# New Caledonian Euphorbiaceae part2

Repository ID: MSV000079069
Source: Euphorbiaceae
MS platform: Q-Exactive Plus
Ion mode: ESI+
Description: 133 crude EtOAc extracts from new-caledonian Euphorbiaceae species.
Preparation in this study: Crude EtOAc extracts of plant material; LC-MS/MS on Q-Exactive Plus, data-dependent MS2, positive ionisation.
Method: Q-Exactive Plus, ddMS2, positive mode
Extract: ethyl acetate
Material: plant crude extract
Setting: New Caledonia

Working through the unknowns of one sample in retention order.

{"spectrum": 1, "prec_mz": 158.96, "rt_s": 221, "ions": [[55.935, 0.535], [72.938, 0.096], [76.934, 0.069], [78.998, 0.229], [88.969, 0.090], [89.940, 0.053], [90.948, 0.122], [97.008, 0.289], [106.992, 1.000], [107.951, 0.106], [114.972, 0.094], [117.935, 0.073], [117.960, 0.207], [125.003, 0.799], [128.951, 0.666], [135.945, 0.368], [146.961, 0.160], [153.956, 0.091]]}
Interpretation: Reads as inorganic or metal-containing ion.

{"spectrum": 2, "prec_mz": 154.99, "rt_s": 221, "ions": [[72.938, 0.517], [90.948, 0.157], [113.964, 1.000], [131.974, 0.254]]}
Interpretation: Reads as inorganic or metal-containing ion.

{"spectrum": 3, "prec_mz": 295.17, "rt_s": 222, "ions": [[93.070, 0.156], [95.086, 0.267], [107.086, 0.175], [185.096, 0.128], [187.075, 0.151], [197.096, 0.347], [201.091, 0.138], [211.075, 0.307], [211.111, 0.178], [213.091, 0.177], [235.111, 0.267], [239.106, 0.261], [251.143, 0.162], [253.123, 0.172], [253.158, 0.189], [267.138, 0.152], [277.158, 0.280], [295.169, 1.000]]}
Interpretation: By mass alone: 107.086 C8H11+, 95.086 C7H11+, 93.070 C7H9+.

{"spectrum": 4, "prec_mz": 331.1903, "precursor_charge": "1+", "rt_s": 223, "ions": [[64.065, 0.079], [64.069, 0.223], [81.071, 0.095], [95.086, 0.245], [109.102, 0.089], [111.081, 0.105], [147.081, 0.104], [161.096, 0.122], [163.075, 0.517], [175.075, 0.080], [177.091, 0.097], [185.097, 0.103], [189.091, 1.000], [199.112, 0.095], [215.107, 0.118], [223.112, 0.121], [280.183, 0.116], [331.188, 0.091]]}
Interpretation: By mass alone: 111.081 C7H11O+, 109.102 C8H13+, 95.086 C7H11+, 81.071 C6H9+.

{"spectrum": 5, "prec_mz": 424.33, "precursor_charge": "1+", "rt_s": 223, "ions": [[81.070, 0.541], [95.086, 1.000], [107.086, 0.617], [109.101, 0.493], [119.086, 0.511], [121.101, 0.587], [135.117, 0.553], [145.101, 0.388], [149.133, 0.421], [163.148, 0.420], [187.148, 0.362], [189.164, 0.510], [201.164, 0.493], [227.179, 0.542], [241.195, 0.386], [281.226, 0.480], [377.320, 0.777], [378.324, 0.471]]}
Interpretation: By mass alone: 163.148 C12H19+, 149.133 C11H17+, 145.101 C11H13+, 119.086 C9H11+, 109.101 C8H13+, 107.086 C8H11+, 95.086 C7H11+, 81.070 C6H9+.

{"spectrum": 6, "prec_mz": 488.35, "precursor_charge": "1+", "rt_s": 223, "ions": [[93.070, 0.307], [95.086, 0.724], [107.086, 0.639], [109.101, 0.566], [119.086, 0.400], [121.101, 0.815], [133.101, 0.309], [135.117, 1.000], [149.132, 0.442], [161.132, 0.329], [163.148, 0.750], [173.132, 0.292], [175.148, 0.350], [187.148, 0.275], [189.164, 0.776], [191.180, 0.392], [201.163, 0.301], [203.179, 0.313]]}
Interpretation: By mass alone: 173.132 C13H17+, 163.148 C12H19+, 161.132 C12H17+, 149.132 C11H17+, 119.086 C9H11+, 109.101 C8H13+, 107.086 C8H11+, 95.086 C7H11+, 93.070 C7H9+.

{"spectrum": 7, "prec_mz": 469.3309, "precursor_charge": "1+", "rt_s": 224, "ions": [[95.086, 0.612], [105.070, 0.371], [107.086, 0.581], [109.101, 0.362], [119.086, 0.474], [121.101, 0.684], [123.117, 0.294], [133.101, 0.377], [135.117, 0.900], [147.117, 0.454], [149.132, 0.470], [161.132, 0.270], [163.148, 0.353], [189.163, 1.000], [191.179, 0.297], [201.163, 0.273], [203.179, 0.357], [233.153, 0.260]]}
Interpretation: By mass alone: 161.132 C12H17+, 149.132 C11H17+, 147.117 C11H15+, 119.086 C9H11+, 109.101 C8H13+, 107.086 C8H11+, 105.070 C8H9+, 95.086 C7H11+.

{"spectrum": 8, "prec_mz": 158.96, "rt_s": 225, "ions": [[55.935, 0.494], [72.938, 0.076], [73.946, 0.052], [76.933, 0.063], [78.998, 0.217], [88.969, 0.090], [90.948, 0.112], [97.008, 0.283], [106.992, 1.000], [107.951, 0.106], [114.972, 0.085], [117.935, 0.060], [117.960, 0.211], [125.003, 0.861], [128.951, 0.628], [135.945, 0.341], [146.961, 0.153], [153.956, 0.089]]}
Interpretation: Reads as inorganic or metal-containing ion.

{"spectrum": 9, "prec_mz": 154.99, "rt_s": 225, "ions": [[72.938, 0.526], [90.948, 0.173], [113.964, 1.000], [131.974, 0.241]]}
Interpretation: Reads as inorganic or metal-containing ion.

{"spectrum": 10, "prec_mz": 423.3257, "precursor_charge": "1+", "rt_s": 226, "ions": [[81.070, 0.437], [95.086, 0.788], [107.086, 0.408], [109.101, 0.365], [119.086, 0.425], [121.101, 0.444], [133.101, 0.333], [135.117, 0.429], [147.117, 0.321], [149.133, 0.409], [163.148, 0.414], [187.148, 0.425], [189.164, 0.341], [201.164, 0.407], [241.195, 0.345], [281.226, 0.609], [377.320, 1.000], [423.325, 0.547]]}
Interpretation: By mass alone: 163.148 C12H19+, 149.133 C11H17+, 119.086 C9H11+, 109.101 C8H13+, 107.086 C8H11+, 95.086 C7H11+, 81.070 C6H9+.

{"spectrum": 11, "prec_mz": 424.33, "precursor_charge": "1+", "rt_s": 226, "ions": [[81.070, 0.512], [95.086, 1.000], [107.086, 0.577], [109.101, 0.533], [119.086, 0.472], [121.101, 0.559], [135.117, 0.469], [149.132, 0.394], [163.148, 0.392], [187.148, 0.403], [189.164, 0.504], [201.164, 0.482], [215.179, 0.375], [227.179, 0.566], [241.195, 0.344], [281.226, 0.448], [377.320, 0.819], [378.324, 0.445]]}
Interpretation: Ion formula probably C29H43O2+. The selected precursor is its M+1 isotope peak.

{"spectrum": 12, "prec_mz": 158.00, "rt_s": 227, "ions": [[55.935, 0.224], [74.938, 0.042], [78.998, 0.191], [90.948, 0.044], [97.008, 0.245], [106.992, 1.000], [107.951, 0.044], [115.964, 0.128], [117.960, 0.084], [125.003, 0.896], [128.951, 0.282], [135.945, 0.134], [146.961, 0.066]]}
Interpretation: Reads as inorganic or metal-containing ion.

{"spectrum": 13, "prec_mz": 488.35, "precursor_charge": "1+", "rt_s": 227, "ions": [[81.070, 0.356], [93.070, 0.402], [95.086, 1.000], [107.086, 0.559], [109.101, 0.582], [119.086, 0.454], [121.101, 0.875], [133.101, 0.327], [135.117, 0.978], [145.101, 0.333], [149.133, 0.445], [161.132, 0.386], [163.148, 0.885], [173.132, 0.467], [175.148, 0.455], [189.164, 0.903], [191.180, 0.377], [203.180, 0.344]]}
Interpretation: By mass alone: 173.132 C13H17+, 163.148 C12H19+, 161.132 C12H17+, 149.133 C11H17+, 145.101 C11H13+, 119.086 C9H11+, 109.101 C8H13+, 107.086 C8H11+, 95.086 C7H11+, 93.070 C7H9+, 81.070 C6H9+.

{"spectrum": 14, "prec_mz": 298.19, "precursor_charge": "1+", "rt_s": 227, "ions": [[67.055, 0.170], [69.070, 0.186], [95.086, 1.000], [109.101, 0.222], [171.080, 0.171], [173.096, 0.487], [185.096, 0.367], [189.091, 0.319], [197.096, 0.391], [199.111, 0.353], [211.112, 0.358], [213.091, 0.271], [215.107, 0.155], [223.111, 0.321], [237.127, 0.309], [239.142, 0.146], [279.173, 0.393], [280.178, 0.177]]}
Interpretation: By mass alone: 109.101 C8H13+, 95.086 C7H11+, 69.070 C5H9+, 67.055 C5H7+.

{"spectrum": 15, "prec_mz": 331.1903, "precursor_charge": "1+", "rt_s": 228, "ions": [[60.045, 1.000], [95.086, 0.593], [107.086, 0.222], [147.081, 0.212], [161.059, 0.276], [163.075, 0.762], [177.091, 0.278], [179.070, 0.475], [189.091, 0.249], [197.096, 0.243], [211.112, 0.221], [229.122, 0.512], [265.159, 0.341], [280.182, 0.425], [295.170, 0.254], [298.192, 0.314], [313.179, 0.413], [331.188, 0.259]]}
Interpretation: By mass alone: 107.086 C8H11+, 95.086 C7H11+, 60.045 C2H6NO+.
